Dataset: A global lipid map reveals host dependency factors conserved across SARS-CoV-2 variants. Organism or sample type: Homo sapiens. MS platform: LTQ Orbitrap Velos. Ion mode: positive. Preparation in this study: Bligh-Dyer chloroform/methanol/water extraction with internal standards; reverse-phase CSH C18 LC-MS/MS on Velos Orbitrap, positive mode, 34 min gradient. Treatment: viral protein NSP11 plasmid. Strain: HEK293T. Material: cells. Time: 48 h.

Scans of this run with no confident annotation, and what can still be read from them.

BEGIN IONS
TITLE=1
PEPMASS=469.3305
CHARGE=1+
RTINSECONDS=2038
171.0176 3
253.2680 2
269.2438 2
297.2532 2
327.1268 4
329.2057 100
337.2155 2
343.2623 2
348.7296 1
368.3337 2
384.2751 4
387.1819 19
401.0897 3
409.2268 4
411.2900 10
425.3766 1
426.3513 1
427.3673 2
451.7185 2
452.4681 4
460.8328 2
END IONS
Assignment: Best ion formula, uncertain: C28H46NaO4+. This scan alone may not settle the call.

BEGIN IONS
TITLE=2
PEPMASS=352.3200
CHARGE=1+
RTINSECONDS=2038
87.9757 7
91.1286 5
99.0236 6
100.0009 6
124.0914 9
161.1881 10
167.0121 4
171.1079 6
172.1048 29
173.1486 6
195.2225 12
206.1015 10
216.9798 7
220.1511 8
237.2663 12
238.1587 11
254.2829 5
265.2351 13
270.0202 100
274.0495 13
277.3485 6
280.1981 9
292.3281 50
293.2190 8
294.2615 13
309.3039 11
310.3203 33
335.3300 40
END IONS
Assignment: Best ion formula, uncertain: C20H43NNaO2+. Another ion of the same compound would help confirm this. Some main peaks are unassigned, so the spectrum may be mixed.

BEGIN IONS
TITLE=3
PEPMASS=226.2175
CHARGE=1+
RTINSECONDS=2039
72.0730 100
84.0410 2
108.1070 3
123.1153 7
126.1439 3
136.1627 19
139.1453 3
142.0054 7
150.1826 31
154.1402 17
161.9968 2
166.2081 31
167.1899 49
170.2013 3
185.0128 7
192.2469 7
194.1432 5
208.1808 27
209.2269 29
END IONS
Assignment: Best ion formula, uncertain: C14H28NO+. This scan alone may not settle the call. Some main peaks are unassigned, so the spectrum may be mixed.
